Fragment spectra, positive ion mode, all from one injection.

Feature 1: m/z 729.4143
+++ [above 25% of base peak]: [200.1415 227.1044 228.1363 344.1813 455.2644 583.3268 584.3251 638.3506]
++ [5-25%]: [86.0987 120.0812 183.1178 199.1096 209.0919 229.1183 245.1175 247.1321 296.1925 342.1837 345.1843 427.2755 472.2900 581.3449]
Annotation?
Losses from the precursor: C3H9NO2 to 638.3506. Low-mass fragments fit 120.0812 C8H10N+. Retention 3.7 min.

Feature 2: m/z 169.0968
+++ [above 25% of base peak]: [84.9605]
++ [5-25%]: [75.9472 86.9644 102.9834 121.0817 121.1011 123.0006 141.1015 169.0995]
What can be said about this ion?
Best ion formula, uncertain: C8H13N2O2+. A better scan would help confirm this. Much of the strong signal is not assigned to this ion. Retention 4.5 min.

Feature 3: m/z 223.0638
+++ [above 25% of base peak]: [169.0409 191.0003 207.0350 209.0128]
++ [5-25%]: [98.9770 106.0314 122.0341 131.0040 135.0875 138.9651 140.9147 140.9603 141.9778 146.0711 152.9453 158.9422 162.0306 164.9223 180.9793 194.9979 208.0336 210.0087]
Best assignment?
Best ion formula, uncertain: C9H19S3+. A better scan would help confirm this. Much of the strong signal is not assigned to this ion. Retention 4.5 min.

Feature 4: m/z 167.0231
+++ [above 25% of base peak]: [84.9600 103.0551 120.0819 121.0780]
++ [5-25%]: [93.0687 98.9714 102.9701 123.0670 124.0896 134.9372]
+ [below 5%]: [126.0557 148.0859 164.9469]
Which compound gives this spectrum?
Unassigned. Retention 4.7 min.

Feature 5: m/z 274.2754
+++ [above 25% of base peak]: [274.2751 [C16H36NO2+ (precursor)]]
++ [5-25%]: [88.0760 [C4H10NO+] 106.0874 [C4H12NO2+] 256.2661 [C16H34NO+ (loss of H2O)]]
+ [below 5%]: [85.1030 89.0822 102.0911 [C5H12NO+] 103.0946 113.0157 126.1336 171.1364 174.9338 176.9401 188.9160 190.9393 191.0100 192.9438 194.9135 224.9828 227.1586 236.9480 257.2601]
Which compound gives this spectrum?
[M+H]+ of C16H35NO2; a weak lead is Lauryldiethanolamine, CCCCCCCCCCCCN(CCO)CCO or something close to it. Likely class: Organonitrogen compounds. Retention 4.4 min.
Possible structures (probability): Lauryldiethanolamine, CCCCCCCCCCCCN(CCO)CCO as [M+H]+ (56%); Palmitic acid, CCCCCCCCCCCCCCCC(=O)O as [M+NH4]+ (11%); other (33%)

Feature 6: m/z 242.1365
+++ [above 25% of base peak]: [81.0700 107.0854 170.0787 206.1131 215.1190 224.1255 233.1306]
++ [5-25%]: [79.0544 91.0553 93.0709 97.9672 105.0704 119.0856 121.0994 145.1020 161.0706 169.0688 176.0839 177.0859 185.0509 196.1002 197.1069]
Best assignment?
Low-mass fragments fit 107.0854 C8H11+. Retention 4.9 min.

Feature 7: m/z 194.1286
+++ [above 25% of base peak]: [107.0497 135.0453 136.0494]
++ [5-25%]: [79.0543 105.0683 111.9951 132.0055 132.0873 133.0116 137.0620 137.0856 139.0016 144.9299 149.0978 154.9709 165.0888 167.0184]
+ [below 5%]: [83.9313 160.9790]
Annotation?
Best ion formula, uncertain: C10H16N3O+. This spectrum alone may not be enough to confirm it. Much of the strong signal is not assigned to this ion. Retention 4.7 min.

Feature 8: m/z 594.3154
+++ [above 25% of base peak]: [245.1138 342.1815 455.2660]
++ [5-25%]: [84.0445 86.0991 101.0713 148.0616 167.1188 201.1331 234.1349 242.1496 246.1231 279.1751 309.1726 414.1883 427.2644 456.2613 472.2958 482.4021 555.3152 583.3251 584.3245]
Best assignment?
Low-mass fragments fit 101.0713 C4H9N2O+, 84.0445 C4H6NO+. Retention 3.4 min.

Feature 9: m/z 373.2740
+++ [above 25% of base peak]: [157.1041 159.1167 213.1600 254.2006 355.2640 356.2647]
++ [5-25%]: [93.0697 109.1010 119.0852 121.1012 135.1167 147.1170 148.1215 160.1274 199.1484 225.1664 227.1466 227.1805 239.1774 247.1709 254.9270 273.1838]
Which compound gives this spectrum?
The ion is C24H37O3+. Retention 4.8 min.

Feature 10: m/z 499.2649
+++ [above 25% of base peak]: [453.2605 [C26H38NaO5+ (loss of CH2O2)] 454.2634]
++ [5-25%]: [199.1473 355.2611 [C22H36NaO2+] 435.2464 447.2416 [C25H35O7+ (loss of C2H5Na)] 451.2310 471.2679]
+ [below 5%]: [465.2554]
Annotation?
Best ion formula, uncertain: C27H40NaO7+. A better scan would help confirm this. Retention 4.9 min.

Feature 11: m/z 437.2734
+++ [above 25% of base peak]: [355.2632 [C24H35O2+ (loss of CH6O2S)] 409.1821]
++ [5-25%]: [131.0854 [C10H11+] 134.1031 161.1351 202.1709 213.1629 227.1402 237.1598 246.1661 253.1958 [C19H25+] 270.1536 295.2358 315.1032 319.2448 [C24H31+] 339.2619 410.1795 427.1978 428.1983 429.2375 431.2841 434.2928]
Best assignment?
Best ion formula, uncertain: C25H41O4S+. A better scan would help confirm this. Retention 4.9 min.

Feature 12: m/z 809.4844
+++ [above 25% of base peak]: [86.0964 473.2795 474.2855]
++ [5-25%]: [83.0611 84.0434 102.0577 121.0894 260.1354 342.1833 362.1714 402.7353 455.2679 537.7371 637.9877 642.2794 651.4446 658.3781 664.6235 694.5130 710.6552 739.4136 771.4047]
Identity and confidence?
Low-mass fragments fit 86.0964 C5H12N+, 83.0611 C4H7N2+. Often a marker: 86.0964 (leucine or isoleucine immonium); isomers are possible. Retention 3.8 min.

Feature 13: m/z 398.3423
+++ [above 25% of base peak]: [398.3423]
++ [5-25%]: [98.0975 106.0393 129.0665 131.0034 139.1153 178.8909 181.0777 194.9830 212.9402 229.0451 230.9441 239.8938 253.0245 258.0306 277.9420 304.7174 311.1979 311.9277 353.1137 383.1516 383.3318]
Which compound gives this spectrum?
Low-mass fragments fit 129.0665 C5H9N2O2+, 98.0975 C6H12N+. Retention 4.0 min.

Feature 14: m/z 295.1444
+++ [above 25% of base peak]: [120.0809 [C8H10N+]]
++ [5-25%]: [84.9591 90.9776 131.0491 [C9H7O+] 131.0772 143.0541 149.0106 154.9408 158.9235 162.9867 164.0045 220.9516 221.2164 230.1411 231.1477 238.9282 258.1405 267.1519 [C17H19N2O+ (loss of CO)] 270.9071 273.0691 276.8931 280.9220]
Identity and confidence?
Ion C18H19N2O2+, likely [M+H]+ of C18H18N2O2; structure open. Retention 3.5 min.

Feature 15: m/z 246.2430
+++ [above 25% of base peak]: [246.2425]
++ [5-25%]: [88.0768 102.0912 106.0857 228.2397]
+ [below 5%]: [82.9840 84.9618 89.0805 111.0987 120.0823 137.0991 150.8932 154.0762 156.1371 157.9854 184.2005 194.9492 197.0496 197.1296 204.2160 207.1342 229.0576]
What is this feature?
The ion is C14H32NO2+. Retention 3.6 min.

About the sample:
Source: Flavonifractor plautii
MS platform: maXis
Medium: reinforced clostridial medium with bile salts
Strain: Clostridium orbiscindens CC43_001K
Extract: methanol
Method: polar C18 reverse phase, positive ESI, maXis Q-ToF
Time: 72 h anaerobic incubation
Material: bacterial culture
Dataset: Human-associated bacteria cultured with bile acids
